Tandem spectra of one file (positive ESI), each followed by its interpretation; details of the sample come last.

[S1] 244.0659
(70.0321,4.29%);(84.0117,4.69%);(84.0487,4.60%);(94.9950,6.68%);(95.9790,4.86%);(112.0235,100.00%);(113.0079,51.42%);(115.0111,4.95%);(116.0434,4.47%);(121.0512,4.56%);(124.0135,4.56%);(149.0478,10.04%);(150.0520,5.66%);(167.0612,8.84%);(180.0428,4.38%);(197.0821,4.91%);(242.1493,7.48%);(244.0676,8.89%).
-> Tentative composition C7H10N5O5+. Estimated probability 0.74. Retention time: 0.3 min.

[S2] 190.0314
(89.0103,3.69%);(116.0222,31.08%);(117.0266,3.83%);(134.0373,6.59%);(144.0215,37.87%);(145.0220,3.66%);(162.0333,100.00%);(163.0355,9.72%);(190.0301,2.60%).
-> Probably not a sample metabolite as such: calcium adduct ion, CaC6H13NOCl+. Estimated probability 0.62. Retention time: 1.4 min.

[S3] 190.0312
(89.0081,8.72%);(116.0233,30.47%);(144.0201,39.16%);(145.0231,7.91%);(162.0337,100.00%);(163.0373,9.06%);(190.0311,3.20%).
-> Probably not a sample metabolite as such: calcium adduct ion, CaC6H13NOCl+. Estimated probability 0.62. Retention time: 1.4 min.

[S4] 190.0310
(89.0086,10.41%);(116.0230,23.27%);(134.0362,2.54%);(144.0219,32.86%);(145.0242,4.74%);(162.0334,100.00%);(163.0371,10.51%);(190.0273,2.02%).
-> Probably not a sample metabolite as such: calcium adduct ion, CaC6H13NOCl+. Estimated probability 0.62. Retention time: 1.4 min.

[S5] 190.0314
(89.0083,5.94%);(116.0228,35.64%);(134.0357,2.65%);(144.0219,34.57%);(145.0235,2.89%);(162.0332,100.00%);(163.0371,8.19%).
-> Probably not a sample metabolite as such: calcium adduct ion, CaC6H13NOCl+. Estimated probability 0.62. Retention time: 1.5 min.

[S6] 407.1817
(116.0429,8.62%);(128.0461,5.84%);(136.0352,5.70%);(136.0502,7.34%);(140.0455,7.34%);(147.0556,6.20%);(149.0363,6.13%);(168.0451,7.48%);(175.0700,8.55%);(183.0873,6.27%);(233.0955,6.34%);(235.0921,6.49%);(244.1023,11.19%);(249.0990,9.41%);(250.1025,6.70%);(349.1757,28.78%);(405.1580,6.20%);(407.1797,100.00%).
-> Small ions: 140.0455 C5H6N3O2+, 136.0502 C6H6N3O+. Retention time: 2.7 min.

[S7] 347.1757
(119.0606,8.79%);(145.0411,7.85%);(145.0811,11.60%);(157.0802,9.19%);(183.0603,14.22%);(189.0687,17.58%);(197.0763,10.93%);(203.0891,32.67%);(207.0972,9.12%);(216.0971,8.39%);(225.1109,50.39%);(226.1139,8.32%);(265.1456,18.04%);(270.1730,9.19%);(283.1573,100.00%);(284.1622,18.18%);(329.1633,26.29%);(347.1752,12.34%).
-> Tentative composition C22H23N2O2+. Another ion of the same compound would help confirm this. Retention time: 3.2 min.

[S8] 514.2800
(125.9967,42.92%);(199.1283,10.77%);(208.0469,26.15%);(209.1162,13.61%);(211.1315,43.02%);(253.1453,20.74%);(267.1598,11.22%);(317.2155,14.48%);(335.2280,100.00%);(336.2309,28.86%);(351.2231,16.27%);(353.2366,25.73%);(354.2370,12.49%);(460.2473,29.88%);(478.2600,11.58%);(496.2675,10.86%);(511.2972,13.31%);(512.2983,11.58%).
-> Losses from the precursor: H2O to 496.2675, 3 H2O to 460.2473. Retention time: 3.5 min.

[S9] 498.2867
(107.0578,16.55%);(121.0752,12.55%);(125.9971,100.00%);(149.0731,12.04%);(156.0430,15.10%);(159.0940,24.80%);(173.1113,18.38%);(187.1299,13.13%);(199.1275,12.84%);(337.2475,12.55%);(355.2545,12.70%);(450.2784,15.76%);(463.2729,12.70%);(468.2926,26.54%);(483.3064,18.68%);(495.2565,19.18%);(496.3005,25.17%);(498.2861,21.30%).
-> Unknown. Retention time: 3.7 min.

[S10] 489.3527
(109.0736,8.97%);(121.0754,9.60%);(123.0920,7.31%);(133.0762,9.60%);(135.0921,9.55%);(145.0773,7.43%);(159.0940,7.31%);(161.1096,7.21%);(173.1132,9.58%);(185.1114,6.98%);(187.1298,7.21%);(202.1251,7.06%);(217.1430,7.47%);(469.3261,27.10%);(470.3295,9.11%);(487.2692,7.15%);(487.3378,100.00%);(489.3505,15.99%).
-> Small ions: 135.0921 C8H11N2+, 133.0762 C8H9N2+, 123.0920 C7H11N2+. Retention time: 3.7 min.

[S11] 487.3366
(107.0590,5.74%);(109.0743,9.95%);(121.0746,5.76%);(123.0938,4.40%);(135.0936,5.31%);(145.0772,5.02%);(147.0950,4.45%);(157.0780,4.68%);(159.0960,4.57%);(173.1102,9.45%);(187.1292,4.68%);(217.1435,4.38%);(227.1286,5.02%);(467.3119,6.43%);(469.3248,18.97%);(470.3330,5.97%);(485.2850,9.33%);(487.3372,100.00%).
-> Losses from the precursor: H2O to 469.3248. Retention time: 3.8 min.

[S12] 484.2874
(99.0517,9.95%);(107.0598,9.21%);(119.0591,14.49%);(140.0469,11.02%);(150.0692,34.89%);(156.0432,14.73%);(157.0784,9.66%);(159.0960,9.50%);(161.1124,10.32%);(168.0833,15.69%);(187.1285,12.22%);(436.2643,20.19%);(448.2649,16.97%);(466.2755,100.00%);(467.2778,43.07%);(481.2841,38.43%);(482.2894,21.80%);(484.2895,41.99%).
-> Losses from the precursor: H2O to 466.2755, 2 H2O to 448.2649. Retention time: 3.8 min.

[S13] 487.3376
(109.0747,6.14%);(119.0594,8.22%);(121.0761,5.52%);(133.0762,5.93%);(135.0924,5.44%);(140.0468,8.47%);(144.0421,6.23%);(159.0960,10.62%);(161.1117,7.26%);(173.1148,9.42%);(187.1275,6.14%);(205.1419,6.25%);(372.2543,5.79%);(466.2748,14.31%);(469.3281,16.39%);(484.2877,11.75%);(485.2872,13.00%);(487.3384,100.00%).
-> Small ions: 133.0762 C8H9N2+, 121.0761 C7H9N2+. Retention time: 3.9 min.

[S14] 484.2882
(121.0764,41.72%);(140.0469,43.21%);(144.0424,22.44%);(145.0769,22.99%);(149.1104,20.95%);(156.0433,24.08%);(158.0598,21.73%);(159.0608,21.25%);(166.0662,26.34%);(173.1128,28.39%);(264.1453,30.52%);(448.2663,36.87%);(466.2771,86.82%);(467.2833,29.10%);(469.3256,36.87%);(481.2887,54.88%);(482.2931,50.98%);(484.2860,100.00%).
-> Losses from the precursor: H2O to 466.2771, 2 H2O to 448.2663. Small ions: 121.0764 C7H9N2+. Retention time: 3.9 min.

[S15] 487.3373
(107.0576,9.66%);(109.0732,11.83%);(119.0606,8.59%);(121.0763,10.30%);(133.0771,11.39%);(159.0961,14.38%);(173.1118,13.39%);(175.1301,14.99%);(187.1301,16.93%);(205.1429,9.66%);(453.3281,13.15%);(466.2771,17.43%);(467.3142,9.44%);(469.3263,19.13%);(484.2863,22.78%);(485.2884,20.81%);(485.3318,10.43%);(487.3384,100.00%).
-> Losses from the precursor: H2O to 469.3263. Small ions: 121.0763 C7H9N2+, 119.0606 C7H7N2+. Retention time: 3.9 min.

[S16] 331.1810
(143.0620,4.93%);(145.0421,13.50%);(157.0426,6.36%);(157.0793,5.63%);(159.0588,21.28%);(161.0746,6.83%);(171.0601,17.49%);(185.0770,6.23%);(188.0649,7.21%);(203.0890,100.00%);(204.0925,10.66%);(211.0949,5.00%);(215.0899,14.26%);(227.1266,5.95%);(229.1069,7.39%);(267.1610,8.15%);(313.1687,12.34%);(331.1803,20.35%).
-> Tentative formulas, best first: C14H27N4O3S+ (64% of fragment height). Losses from the precursor: H2O to 313.1687. Retention time: 4.0 min.

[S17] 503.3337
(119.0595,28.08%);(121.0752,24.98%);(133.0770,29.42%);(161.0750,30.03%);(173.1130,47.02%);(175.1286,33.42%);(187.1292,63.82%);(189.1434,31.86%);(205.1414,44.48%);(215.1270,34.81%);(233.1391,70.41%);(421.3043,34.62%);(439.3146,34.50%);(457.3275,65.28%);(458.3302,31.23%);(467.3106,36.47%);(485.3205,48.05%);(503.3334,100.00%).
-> Losses from the precursor: 2 H2O to 467.3106, CH2O2 to 457.3275. Retention time: 4.2 min.

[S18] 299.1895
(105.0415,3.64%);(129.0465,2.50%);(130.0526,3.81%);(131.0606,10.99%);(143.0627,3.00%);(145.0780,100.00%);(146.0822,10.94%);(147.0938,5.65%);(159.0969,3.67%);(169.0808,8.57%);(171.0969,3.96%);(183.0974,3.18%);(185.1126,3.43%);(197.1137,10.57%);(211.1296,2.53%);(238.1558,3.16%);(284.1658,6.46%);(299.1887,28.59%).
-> Tentative formulas, best first: C16H28ClN2O+ (47% of fragment height). Retention time: 4.4 min.

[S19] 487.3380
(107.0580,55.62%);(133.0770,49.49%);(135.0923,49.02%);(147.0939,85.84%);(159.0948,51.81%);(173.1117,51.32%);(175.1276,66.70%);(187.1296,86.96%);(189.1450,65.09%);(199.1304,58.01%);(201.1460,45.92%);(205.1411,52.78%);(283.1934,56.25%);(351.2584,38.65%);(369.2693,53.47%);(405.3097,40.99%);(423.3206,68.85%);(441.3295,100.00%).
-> Losses from the precursor: CH2O2 + H2O to 423.3206. Retention time: 4.4 min.

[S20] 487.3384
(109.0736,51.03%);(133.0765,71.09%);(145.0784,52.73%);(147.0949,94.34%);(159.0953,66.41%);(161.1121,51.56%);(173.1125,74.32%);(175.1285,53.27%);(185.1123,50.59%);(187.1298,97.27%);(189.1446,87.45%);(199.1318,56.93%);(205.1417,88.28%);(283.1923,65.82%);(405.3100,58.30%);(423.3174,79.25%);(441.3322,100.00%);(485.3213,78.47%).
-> Losses from the precursor: CH2O2 to 441.3322. Small ions: 133.0765 C8H9N2+. Retention time: 4.4 min.

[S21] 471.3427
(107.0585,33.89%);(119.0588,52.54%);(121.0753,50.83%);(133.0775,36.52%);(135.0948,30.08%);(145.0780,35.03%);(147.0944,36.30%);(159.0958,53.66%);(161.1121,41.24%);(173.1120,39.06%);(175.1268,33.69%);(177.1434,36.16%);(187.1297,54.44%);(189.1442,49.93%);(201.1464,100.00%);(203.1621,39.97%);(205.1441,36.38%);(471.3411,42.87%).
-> Unknown. Retention time: 4.5 min.

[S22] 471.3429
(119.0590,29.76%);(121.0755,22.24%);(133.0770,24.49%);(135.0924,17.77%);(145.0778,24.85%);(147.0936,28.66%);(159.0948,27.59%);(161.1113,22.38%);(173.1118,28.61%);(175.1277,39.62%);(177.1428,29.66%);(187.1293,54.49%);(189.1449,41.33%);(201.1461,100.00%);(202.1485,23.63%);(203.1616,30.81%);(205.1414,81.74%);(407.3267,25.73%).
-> Losses from the precursor: CH2O2 + H2O to 407.3267. Retention time: 4.6 min.

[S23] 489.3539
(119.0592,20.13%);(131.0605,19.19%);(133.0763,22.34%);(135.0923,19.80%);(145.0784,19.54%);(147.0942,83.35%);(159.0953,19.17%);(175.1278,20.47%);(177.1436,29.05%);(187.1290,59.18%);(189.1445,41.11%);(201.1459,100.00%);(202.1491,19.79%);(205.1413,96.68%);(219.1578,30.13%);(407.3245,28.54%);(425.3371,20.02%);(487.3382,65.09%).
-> Losses from the precursor: CH2O2 + H2O to 425.3371. Small ions: 133.0763 C8H9N2+, 131.0605 C8H7N2+. Retention time: 4.6 min.

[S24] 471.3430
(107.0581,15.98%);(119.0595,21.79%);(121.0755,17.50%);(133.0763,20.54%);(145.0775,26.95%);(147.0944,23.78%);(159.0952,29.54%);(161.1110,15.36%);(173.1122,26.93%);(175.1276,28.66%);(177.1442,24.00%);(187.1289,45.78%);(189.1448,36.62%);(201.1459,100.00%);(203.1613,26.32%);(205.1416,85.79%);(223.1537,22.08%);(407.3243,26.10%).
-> Small ions: 133.0763 C8H9N2+. Retention time: 4.6 min.

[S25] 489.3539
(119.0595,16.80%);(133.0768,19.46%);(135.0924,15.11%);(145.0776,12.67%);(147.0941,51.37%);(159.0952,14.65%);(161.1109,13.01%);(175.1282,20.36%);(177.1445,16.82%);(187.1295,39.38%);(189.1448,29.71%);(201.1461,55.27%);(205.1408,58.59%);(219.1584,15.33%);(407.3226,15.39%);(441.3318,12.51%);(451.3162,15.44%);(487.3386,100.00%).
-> Unknown. Retention time: 4.6 min.

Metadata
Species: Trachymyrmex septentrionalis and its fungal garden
Mass spectrometer: impact HD
Sample: latitude and longitude as deposited: 34.58 N, 78.45 W; extract: dichloromethane:methanol 2:1; material: diseased trash pile
Dataset: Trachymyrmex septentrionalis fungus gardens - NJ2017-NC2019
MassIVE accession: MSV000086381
